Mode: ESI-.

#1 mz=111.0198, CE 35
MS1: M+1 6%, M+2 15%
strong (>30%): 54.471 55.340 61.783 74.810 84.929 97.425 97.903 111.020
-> Ion formula probably C4H3N2O2-. Possibly formed in the source. Much of the strong signal is not assigned to this ion. Retention 128 s.

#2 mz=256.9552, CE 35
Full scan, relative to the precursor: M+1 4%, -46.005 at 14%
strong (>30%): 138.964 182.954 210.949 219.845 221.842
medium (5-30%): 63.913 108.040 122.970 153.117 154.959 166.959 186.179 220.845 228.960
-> Reads as inorganic or metal-containing ion. (p = 0.80). Retention 128 s.

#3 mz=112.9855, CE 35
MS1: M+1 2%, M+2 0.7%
strong (>30%): 68.995 [CF3- (CO2 lost)]
weak (<5%): 50.183 50.780 51.203 57.965 58.568 69.167 78.849 97.844
-> Likely Trifluoroacetic acid, O=C(O)C(F)(F)F (C2HF3O2, [M-H]-). A better scan would help confirm this. (p = 0.76). Retention 129 s.
Structure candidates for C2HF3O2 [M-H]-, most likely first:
- 76% Trifluoroacetic acid, O=C(O)C(F)(F)F
- 24% none of these

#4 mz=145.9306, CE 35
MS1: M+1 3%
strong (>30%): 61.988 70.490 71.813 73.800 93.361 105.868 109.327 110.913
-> Reads as inorganic or metal-containing ion. A better scan would help confirm this. (p = 0.78). Retention 129 s.

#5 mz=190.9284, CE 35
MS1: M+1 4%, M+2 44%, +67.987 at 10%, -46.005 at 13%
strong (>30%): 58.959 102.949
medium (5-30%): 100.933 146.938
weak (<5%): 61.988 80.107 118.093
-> Reads as inorganic or metal-containing ion. (p = 0.80). Retention 130 s.

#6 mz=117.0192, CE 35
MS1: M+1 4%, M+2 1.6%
strong (>30%): 73.029 [C3H5O2- (CO2 lost)] 99.925
medium (5-30%): 99.008 [C4H3O3- (H2O lost)] 117.019 [precursor]
-> Likely Succinic acid, O=C(O)CCC(=O)O (C4H6O4, [M-H]-). (p = 0.75). Retention 130 s.
Structure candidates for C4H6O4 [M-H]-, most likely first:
- 75% Succinic acid, O=C(O)CCC(=O)O
- 25% none of these

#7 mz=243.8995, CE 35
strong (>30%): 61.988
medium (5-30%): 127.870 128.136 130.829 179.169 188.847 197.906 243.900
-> Reads as inorganic or metal-containing ion. (p = 0.80). Retention 131 s.

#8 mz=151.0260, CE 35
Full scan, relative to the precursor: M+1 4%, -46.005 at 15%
strong (>30%): 108.020 [C4H2N3O- (HNCO lost)] 151.026 [precursor]
medium (5-30%): 55.845 67.106 71.676 87.389 102.141 105.725 110.634
-> Ion formula probably C5H3N4O2-. A better scan would help confirm this. (p = 0.90). Retention 132 s.

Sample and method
Species: Vibrio cholerae
Acquired on: Thermo Fusion Orbitrap
Sample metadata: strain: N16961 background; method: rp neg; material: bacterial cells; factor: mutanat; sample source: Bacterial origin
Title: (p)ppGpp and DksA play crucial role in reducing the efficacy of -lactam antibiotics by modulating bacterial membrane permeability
